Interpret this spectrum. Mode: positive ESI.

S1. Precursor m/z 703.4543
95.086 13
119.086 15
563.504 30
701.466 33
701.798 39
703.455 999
Best ion formula, uncertain: C42H64NaO7+. Another ion of the same compound would help confirm this. tR 20.1 min.

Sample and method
Sample origin: Burkholderia
MS platform: impact
Extract: ethyl acetate
Time: 48 h
Medium: LB
Strain: Burkholderia cenocepacia K56-2
Study: Burkholderia trimethoprim LB
